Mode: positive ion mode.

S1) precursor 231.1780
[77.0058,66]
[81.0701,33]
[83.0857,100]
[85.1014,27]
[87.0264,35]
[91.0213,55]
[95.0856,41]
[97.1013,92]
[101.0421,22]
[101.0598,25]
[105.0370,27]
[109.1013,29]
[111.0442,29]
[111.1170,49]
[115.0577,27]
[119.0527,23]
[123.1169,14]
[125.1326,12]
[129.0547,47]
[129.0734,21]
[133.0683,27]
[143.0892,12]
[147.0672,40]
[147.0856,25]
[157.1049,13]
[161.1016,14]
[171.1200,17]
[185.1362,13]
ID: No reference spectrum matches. Tentative formulas, best first: C13H27OS+, score 0.79. If right, neutral C13H26OS, [M+H]+. Under C13H27OS+: peaks explained: 185.1362 C11H21S+, 171.1200 C10H19S+, 157.1049 C9H17S+, 143.0892 C8H15S+, 133.0683 C6H13OS+, 129.0734 C7H13S+, 125.1326 C9H17+, 123.1169 C9H15+, 119.0527 C5H11OS+, 115.0577 C6H11S+, 111.1170 C8H15+, 109.1013 C8H13+, 105.0370 C4H9OS+, 101.0421 C5H9S+, 97.1013 C7H13+, 95.0856 C7H11+, 91.0213 C3H7OS+, 87.0264 C4H7S+, 85.1014 C6H13+, 83.0857 C6H11+, 81.0701 C6H9+, 77.0058 C2H5OS+. Neutral losses: C2H6O to 185.1362. RT = 9.9 min

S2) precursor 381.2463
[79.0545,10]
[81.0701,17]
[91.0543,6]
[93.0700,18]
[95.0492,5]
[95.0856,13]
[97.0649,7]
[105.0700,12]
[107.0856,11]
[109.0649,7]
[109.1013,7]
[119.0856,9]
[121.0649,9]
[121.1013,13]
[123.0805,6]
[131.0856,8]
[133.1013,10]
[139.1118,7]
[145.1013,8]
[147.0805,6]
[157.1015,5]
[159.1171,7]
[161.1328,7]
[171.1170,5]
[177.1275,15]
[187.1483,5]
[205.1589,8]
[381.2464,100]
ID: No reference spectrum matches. Tentative formulas, best first: C22H37O3S+, score 0.52. Under C22H37O3S+: fragment formulas: 205.1589 C14H21O+, 187.1483 C14H19+, 177.1275 C12H17O+, 171.1170 C13H15+, 161.1328 C12H17+, 159.1171 C12H15+, 157.1015 C12H13+, 147.0805 C10H11O+, 145.1013 C11H13+, 139.1118 C9H15O+, 133.1013 C10H13+, 131.0856 C10H11+, 123.0805 C8H11O+, 121.1013 C9H13+, 121.0649 C8H9O+, 119.0856 C9H11+, 109.1013 C8H13+, 109.0649 C7H9O+, 107.0856 C8H11+, 105.0700 C8H9+, 97.0649 C6H9O+, 95.0856 C7H11+, 95.0492 C6H7O+, 93.0700 C7H9+, 91.0543 C7H7+, 81.0701 C6H9+, 79.0545 C6H7+. RT = 8.3 min

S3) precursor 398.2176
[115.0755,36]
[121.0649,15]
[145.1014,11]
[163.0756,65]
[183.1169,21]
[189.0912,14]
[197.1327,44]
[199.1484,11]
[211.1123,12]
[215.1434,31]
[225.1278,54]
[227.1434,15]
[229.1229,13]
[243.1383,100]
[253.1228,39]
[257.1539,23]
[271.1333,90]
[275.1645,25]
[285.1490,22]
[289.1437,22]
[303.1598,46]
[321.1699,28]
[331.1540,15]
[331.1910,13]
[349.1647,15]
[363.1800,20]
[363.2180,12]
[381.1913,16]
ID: Probably not a sample metabolite as such: calcium adduct ion, CaC16H38O8+. Confidence 0.59. RT = 8.7 min

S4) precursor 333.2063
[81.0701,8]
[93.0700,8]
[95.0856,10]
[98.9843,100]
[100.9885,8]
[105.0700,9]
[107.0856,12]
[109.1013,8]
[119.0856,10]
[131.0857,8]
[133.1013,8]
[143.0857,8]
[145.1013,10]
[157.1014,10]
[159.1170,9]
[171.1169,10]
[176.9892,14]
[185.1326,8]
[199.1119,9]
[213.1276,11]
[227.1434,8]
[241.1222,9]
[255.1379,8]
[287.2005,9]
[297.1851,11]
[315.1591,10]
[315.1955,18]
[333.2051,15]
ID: Ion formula C20H29O4+; adduct and structure open. RT = 9.4 min

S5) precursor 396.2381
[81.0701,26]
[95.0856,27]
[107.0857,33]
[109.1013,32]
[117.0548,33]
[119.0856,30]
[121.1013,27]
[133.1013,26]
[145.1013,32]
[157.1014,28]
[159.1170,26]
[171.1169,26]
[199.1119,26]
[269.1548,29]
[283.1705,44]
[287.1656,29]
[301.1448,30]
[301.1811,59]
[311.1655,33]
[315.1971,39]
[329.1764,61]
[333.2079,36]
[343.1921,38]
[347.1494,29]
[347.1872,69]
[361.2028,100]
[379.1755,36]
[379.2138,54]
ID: Ion C21H34NO6+, likely [M+NH4]+ of C21H30O6; structure open. Confidence 0.97. RT = 9.3 min.
Peak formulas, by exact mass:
- 81.0701 C6H9+
- 95.0856 C7H11+
- 107.0857 C8H11+
- 109.1013 C8H13+
- 117.0548 C5H9O3+
- 119.0856 C9H11+
- 121.1013 C9H13+
- 133.1013 C10H13+
- 145.1013 C11H13+
- 157.1014 C12H13+
- 159.1170 C12H15+
- 171.1169 C13H15+
- 199.1119 C14H15O+
- 269.1548 C18H21O2+
- 283.1705 C19H23O2+
- 287.1656 C18H23O3+
- 301.1448 C18H21O4+
- 301.1811 C19H25O3+
- 311.1655 C20H23O3+

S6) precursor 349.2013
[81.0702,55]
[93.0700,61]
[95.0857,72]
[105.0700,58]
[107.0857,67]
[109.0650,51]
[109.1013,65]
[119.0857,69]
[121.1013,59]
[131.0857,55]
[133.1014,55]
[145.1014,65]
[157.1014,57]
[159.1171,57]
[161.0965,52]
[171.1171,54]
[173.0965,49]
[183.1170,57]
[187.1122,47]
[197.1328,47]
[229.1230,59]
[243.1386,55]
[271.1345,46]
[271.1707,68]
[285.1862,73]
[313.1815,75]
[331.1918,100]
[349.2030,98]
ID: Ion C20H29O5+, likely [M+H]+ of C20H28O5; structure open. Confidence 0.89. RT = 8.7 min.
Peak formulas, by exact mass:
- 81.0702 C6H9+
- 93.0700 C7H9+
- 95.0857 C7H11+
- 105.0700 C8H9+
- 107.0857 C8H11+
- 109.0650 C7H9O+
- 109.1013 C8H13+
- 119.0857 C9H11+
- 121.1013 C9H13+
- 131.0857 C10H11+
- 133.1014 C10H13+
- 145.1014 C11H13+
- 157.1014 C12H13+
- 159.1171 C12H15+
- 161.0965 C11H13O+
- 171.1171 C13H15+
- 173.0965 C12H13O+
- 183.1170 C14H15+
- 187.1122 C13H15O+
- 197.1328 C15H17+
- 229.1230 C15H17O2+
- 243.1386 C16H19O2+
- 285.1862 C19H25O2+
- 331.1918 C20H27O4+
- 349.2030 precursor

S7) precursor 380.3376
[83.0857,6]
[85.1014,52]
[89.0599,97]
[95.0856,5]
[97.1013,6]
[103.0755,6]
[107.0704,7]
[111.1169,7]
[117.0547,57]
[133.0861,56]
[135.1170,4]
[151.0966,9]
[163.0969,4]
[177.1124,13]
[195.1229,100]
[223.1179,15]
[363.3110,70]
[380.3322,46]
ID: [M+NH4]+ of C20H42O5; probably 3,6,9,12-Tetraoxatetracosan-1-ol, CCCCCCCCCCCCOCCOCCOCCOCCO or a near isomer. Confidence 0.80. RT = 10.7 min.
Possible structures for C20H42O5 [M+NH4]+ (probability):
- 3,6,9,12-Tetraoxatetracosan-1-ol, CCCCCCCCCCCCOCCOCCOCCOCCO (0.80)
- 2-[2-[2-[2-(3-methylundecoxy)ethoxy]ethoxy]ethoxy]ethanol, CCCCCCCCC(C)CCOCCOCCOCCOCCO (0.06)
- none of these (0.14)
Peak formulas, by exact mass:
- 83.0857 C6H11+
- 85.1014 C6H13+
- 95.0856 C7H11+
- 97.1013 C7H13+
- 103.0755 C5H11O2+
- 107.0704 C4H11O3+
- 111.1169 C8H15+
- 117.0547 C5H9O3+
- 135.1170 C10H15+
- 151.0966 C6H15O4+
- 163.0969 C7H15O4+
- 195.1229 C8H19O5+
- 363.3110 C20H43O5+

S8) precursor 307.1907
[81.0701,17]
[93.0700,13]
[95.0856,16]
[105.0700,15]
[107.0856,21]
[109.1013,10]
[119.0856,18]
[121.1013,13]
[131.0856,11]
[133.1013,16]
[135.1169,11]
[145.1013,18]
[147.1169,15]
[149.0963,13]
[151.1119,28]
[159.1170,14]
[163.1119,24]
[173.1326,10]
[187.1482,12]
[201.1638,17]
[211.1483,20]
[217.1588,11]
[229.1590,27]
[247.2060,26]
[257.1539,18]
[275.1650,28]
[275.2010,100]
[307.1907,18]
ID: Ion formula C18H27O4+; adduct and structure open. Confidence 1.00. RT = 9.9 min.
Peak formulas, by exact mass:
- 81.0701 C6H9+
- 93.0700 C7H9+
- 95.0856 C7H11+
- 105.0700 C8H9+
- 107.0856 C8H11+
- 109.1013 C8H13+
- 119.0856 C9H11+
- 121.1013 C9H13+
- 131.0856 C10H11+
- 133.1013 C10H13+
- 135.1169 C10H15+
- 145.1013 C11H13+
- 147.1169 C11H15+
- 149.0963 C10H13O+
- 151.1119 C10H15O+
- 159.1170 C12H15+
- 163.1119 C11H15O+
- 173.1326 C13H17+
- 187.1482 C14H19+
- 201.1638 C15H21+
- 211.1483 C16H19+
- 217.1588 C15H21O+
- 229.1590 C16H21O+
- 257.1539 C17H21O2+
- 275.1650 C17H23O3+
- 307.1907 precursor

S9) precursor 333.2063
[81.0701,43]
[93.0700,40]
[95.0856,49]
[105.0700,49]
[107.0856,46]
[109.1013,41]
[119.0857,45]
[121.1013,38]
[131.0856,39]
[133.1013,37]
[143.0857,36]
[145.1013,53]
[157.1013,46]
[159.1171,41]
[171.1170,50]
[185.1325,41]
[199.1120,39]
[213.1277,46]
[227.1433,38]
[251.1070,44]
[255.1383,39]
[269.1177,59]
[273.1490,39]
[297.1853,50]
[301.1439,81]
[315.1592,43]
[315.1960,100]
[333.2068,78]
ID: Ion C20H29O4+, likely [M+H]+ of C20H28O4; structure open. Confidence 0.83. RT = 8.6 min.
Peak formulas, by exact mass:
- 81.0701 C6H9+
- 93.0700 C7H9+
- 95.0856 C7H11+
- 105.0700 C8H9+
- 107.0856 C8H11+
- 109.1013 C8H13+
- 119.0857 C9H11+
- 121.1013 C9H13+
- 131.0856 C10H11+
- 133.1013 C10H13+
- 143.0857 C11H11+
- 145.1013 C11H13+
- 157.1013 C12H13+
- 159.1171 C12H15+
- 171.1170 C13H15+
- 185.1325 C14H17+
- 199.1120 C14H15O+
- 213.1277 C15H17O+
- 227.1433 C16H19O+
- 255.1383 C17H19O2+
- 273.1490 C17H21O3+
- 297.1853 C20H25O2+
- 315.1960 C20H27O3+
- 333.2068 precursor

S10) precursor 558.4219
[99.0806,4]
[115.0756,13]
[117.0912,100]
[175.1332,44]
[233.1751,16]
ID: [M+NH4]+ of C27H56O10; best candidate, uncertain: PPG (9), CC(O)COC(C)COC(C)COC(C)COC(C)COC(C)COC(C)COC(C)COC(C)CO. Confidence 0.64. RT = 8.6 min.
Possible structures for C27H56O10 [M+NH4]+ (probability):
- PPG (9), CC(O)COC(C)COC(C)COC(C)COC(C)COC(C)COC(C)COC(C)COC(C)CO (0.64)
- none of these (0.36)
Peak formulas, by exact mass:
- 99.0806 C6H11O+
- 115.0756 C6H11O2+
- 117.0912 C6H13O2+
- 175.1332 C9H19O3+
- 233.1751 C12H25O4+

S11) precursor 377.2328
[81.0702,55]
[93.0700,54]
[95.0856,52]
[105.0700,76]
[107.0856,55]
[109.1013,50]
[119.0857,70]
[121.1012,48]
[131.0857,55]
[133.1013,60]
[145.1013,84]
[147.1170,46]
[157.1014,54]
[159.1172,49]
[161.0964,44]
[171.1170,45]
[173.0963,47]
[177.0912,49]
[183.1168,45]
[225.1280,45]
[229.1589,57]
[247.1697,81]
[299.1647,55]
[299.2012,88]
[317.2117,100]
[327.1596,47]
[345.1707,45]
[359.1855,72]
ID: Ion C22H33O5+, likely [M+H]+ of C22H32O5; structure open. Confidence 0.73. RT = 8.4 min.
Peak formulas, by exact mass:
- 81.0702 C6H9+
- 93.0700 C7H9+
- 95.0856 C7H11+
- 105.0700 C8H9+
- 107.0856 C8H11+
- 109.1013 C8H13+
- 119.0857 C9H11+
- 121.1012 C9H13+
- 131.0857 C10H11+
- 133.1013 C10H13+
- 145.1013 C11H13+
- 147.1170 C11H15+
- 157.1014 C12H13+
- 159.1172 C12H15+
- 161.0964 C11H13O+
- 171.1170 C13H15+
- 173.0963 C12H13O+
- 177.0912 C11H13O2+
- 183.1168 C14H15+
- 229.1589 C16H21O+
- 247.1697 C16H23O2+
- 299.1647 C19H23O3+
- 299.2012 C20H27O2+
- 317.2117 C20H29O3+

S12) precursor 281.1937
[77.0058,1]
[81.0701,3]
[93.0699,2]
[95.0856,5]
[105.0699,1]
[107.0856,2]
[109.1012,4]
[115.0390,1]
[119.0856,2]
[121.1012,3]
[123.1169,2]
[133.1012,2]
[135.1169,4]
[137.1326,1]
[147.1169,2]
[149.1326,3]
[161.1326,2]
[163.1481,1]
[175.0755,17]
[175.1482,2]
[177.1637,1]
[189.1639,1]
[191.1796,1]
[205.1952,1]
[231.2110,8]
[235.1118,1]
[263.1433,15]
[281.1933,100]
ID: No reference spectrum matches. No confident formula. Low-mass fragments fit 163.1481 C12H19+, 161.1326 C12H17+, 149.1326 C11H17+, 147.1169 C11H15+, 137.1326 C10H17+, 135.1169 C10H15+, 133.1012 C10H13+, 123.1169 C9H15+, 121.1012 C9H13+, 119.0856 C9H11+, 109.1012 C8H13+, 107.0856 C8H11+, 105.0699 C8H9+, 95.0856 C7H11+, 93.0699 C7H9+, 81.0701 C6H9+. RT = 10.4 min

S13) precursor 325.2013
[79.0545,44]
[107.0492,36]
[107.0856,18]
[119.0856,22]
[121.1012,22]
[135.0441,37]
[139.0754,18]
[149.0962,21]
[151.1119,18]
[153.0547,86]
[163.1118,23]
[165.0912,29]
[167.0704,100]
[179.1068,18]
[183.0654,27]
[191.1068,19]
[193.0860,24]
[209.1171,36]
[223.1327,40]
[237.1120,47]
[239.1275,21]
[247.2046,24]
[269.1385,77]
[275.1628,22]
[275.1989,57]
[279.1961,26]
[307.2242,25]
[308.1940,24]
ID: Ion C18H29O5+, likely [M+H]+ of C18H28O5; structure open. Confidence 0.87. RT = 9.9 min.
Peak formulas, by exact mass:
- 79.0545 C6H7+
- 107.0492 C7H7O+
- 107.0856 C8H11+
- 119.0856 C9H11+
- 121.1012 C9H13+
- 135.0441 C8H7O2+
- 139.0754 C8H11O2+
- 149.0962 C10H13O+
- 151.1119 C10H15O+
- 153.0547 C8H9O3+
- 163.1118 C11H15O+
- 165.0912 C10H13O2+
- 167.0704 C9H11O3+
- 179.1068 C11H15O2+
- 183.0654 C9H11O4+
- 191.1068 C12H15O2+
- 193.0860 C11H13O3+
- 209.1171 C12H17O3+
- 223.1327 C13H19O3+
- 237.1120 C13H17O4+
- 239.1275 C13H19O4+
- 269.1385 C14H21O5+
- 279.1961 C17H27O3+

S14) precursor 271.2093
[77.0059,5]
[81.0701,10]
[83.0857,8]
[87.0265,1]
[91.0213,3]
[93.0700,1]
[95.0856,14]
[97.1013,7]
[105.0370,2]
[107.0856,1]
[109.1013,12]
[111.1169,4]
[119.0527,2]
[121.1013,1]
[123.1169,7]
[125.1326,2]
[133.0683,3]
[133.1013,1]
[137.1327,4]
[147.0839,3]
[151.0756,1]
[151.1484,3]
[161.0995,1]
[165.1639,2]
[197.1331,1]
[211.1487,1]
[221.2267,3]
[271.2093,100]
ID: Ion C16H31OS+, likely [M+H]+ of C16H30OS; structure open. Confidence 0.88. RT = 10.6 min.
Peak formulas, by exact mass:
- 77.0059 C2H5OS+
- 81.0701 C6H9+
- 83.0857 C6H11+
- 87.0265 C4H7S+
- 91.0213 C3H7OS+
- 93.0700 C7H9+
- 95.0856 C7H11+
- 97.1013 C7H13+
- 105.0370 C4H9OS+
- 107.0856 C8H11+
- 109.1013 C8H13+
- 111.1169 C8H15+
- 119.0527 C5H11OS+
- 121.1013 C9H13+
- 123.1169 C9H15+
- 125.1326 C9H17+
- 133.0683 C6H13OS+
- 133.1013 C10H13+
- 137.1327 C10H17+
- 147.0839 C7H15OS+
- 151.1484 C11H19+
- 161.0995 C8H17OS+
- 165.1639 C12H21+
- 221.2267 C16H29+
- 271.2093 precursor

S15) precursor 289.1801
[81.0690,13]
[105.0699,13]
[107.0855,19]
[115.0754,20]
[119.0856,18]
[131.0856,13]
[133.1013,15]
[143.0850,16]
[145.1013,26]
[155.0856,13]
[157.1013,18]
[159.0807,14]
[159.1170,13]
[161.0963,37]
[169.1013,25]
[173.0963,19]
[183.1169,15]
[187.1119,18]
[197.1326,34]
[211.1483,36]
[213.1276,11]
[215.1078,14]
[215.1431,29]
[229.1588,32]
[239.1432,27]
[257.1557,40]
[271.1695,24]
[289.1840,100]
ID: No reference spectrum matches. No confident formula. Neutral losses: H2O to 271.1695, C2H4O2 to 229.1588. Low-mass fragments fit 169.1013 C13H13+, 159.1170 C12H15+, 157.1013 C12H13+, 155.0856 C12H11+, 145.1013 C11H13+, 133.1013 C10H13+, 131.0856 C10H11+, 119.0856 C9H11+, 115.0754 C6H11O2+, 107.0855 C8H11+, 105.0699 C8H9+. RT = 9.8 min

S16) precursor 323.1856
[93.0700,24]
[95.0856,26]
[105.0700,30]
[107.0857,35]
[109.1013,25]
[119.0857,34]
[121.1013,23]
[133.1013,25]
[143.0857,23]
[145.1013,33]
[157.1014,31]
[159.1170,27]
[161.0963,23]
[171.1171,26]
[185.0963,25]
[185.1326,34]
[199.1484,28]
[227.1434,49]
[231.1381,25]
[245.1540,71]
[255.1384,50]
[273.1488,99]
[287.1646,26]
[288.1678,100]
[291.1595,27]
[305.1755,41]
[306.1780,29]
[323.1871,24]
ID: Ion C18H27O5+, likely [M+H]+ of C18H26O5; structure open. Confidence 0.88. RT = 8.6 min.
Peak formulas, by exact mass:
- 93.0700 C7H9+
- 95.0856 C7H11+
- 105.0700 C8H9+
- 107.0857 C8H11+
- 109.1013 C8H13+
- 119.0857 C9H11+
- 121.1013 C9H13+
- 133.1013 C10H13+
- 143.0857 C11H11+
- 145.1013 C11H13+
- 157.1014 C12H13+
- 159.1170 C12H15+
- 161.0963 C11H13O+
- 171.1171 C13H15+
- 185.1326 C14H17+
- 199.1484 C15H19+
- 227.1434 C16H19O+
- 231.1381 C15H19O2+
- 245.1540 C16H21O2+
- 255.1384 C17H19O2+
- 273.1488 C17H21O3+
- 287.1646 C18H23O3+
- 291.1595 C17H23O4+
- 305.1755 C18H25O4+
- 323.1871 precursor

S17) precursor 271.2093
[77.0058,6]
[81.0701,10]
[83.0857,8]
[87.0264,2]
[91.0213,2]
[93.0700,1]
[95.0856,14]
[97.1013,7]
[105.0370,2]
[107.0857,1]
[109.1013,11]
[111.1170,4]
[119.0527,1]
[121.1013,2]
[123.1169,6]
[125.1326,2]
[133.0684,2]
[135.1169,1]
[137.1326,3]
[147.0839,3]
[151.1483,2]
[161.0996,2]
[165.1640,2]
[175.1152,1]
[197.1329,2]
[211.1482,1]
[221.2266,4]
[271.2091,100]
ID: Ion C16H31OS+, likely [M+H]+ of C16H30OS; structure open. Confidence 0.88. RT = 10.7 min.
Peak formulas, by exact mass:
- 77.0058 C2H5OS+
- 81.0701 C6H9+
- 83.0857 C6H11+
- 87.0264 C4H7S+
- 91.0213 C3H7OS+
- 93.0700 C7H9+
- 95.0856 C7H11+
- 97.1013 C7H13+
- 105.0370 C4H9OS+
- 107.0857 C8H11+
- 109.1013 C8H13+
- 111.1170 C8H15+
- 119.0527 C5H11OS+
- 121.1013 C9H13+
- 123.1169 C9H15+
- 125.1326 C9H17+
- 133.0684 C6H13OS+
- 135.1169 C10H15+
- 137.1326 C10H17+
- 147.0839 C7H15OS+
- 151.1483 C11H19+
- 161.0996 C8H17OS+
- 165.1640 C12H21+
- 175.1152 C9H19OS+
- 221.2266 C16H29+
- 271.2091 precursor

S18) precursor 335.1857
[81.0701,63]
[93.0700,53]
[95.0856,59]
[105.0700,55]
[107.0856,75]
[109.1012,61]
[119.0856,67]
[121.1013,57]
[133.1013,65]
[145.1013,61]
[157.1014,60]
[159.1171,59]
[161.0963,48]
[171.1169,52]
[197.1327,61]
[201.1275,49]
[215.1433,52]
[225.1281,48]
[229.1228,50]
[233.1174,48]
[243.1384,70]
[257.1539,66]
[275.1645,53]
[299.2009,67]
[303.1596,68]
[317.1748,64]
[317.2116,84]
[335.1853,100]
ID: Ion formula C19H27O5+; adduct and structure open. Confidence 1.00. RT = 8.8 min.
Peak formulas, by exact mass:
- 81.0701 C6H9+
- 93.0700 C7H9+
- 95.0856 C7H11+
- 105.0700 C8H9+
- 107.0856 C8H11+
- 109.1012 C8H13+
- 119.0856 C9H11+
- 121.1013 C9H13+
- 133.1013 C10H13+
- 145.1013 C11H13+
- 157.1014 C12H13+
- 159.1171 C12H15+
- 161.0963 C11H13O+
- 171.1169 C13H15+
- 197.1327 C15H17+
- 201.1275 C14H17O+
- 215.1433 C15H19O+
- 225.1281 C16H17O+
- 229.1228 C15H17O2+
- 233.1174 C14H17O3+
- 243.1384 C16H19O2+
- 257.1539 C17H21O2+
- 275.1645 C17H23O3+
- 303.1596 C18H23O4+
- 317.1748 C19H25O4+
- 335.1853 precursor

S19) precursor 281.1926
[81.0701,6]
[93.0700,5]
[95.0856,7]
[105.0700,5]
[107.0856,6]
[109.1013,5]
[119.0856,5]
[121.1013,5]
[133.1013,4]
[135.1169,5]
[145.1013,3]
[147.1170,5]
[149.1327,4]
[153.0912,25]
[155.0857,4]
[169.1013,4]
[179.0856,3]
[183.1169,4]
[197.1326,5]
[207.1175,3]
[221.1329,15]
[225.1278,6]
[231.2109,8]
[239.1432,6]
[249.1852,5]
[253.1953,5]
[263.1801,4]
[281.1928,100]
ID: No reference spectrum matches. No confident formula. Low-mass fragments fit 149.1327 C11H17+, 147.1170 C11H15+, 135.1169 C10H15+, 133.1013 C10H13+, 121.1013 C9H13+, 119.0856 C9H11+, 109.1013 C8H13+, 107.0856 C8H11+, 105.0700 C8H9+, 95.0856 C7H11+, 93.0700 C7H9+, 81.0701 C6H9+. RT = 10.5 min

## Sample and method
Source given for the study: environmental samples
Instrument: Q Exactive
Study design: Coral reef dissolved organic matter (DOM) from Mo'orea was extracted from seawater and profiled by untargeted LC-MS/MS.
Material: seawater DOM (PPL extract)
Setting: coral reef, Mo'orea
Method: Q Exactive LC-MS/MS, PPL extract
Project: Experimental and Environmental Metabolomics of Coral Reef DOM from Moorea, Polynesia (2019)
